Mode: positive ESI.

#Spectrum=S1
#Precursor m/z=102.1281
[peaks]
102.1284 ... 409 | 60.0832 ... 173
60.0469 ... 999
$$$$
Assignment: Tentative composition C6H16N+. Much of the strong signal is not assigned to this ion. Retention 1.2 min.

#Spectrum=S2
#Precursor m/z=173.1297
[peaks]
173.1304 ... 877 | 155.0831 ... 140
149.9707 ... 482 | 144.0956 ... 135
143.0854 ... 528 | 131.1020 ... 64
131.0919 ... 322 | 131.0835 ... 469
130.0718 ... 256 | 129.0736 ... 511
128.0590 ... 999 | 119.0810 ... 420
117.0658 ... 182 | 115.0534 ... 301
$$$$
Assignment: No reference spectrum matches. Formula: undetermined. Precursor loses C3H6 to 131.0835. Small ions: 119.0810 C4H11N2O2+, 117.0658 C4H9N2O2+. Retention 1.2 min.

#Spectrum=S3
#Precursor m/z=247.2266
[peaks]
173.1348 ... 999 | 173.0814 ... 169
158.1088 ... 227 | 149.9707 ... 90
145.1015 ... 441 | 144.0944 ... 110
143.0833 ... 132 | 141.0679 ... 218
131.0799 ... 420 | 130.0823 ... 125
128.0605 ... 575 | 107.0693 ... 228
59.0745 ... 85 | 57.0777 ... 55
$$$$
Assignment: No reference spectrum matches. Formula: undetermined. Small ions: 107.0693 C4H11O3+. Retention 1.2 min.

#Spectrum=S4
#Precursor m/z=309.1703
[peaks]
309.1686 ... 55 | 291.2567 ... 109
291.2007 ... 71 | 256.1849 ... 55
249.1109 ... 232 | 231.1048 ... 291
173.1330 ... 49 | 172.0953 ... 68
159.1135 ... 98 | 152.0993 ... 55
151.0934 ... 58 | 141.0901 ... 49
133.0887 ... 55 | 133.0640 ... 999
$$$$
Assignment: Tentative composition C17H25O5+. This spectrum alone may not be enough to confirm it. Retention 1.3 min.
Annotated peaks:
309.1686 = C17H25O5+ precursor
249.1109 = C14H17O4+ loss of C3H8O
173.1330 = C13H17+
141.0901 = C8H13O2+
133.0640 = C9H9O+

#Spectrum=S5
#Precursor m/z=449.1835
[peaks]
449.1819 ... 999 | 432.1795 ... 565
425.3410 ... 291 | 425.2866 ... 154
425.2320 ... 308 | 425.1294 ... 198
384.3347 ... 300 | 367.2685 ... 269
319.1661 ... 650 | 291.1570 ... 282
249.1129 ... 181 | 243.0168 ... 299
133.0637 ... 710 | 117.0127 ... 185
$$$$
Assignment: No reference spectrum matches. Formula: undetermined. Retention 1.3 min.

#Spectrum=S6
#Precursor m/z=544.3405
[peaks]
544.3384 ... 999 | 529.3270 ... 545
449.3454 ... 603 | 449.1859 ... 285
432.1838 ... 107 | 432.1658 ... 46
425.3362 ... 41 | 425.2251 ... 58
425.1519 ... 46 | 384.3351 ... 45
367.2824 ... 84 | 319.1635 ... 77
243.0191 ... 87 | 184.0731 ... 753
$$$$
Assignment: C28H51NO7P+; most likely C28H50NO7P as [M+H]+. No structure assigned. Retention 1.3 min.

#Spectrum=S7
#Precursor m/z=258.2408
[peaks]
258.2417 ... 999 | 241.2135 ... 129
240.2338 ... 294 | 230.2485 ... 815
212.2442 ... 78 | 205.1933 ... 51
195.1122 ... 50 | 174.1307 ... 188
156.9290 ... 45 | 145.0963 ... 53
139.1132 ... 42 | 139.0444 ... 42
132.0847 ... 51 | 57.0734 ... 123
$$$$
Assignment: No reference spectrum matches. Formula: undetermined. Precursor loses NH3 to 241.2135. Retention 1.3 min.

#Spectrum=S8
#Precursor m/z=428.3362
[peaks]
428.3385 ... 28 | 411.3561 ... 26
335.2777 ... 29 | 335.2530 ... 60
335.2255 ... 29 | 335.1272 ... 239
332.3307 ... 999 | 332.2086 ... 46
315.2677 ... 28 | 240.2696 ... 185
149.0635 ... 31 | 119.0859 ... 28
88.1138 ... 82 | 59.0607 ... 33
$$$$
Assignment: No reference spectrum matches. Candidate ion formulas, none certain: C24H46NO5+ (score 0.59, explains 43%). If C24H46NO5+: assigned ions: 332.3307 C23H42N+, 240.2696 C16H34N+. Retention 1.3 min.

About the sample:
Run type: pooled QC
Project: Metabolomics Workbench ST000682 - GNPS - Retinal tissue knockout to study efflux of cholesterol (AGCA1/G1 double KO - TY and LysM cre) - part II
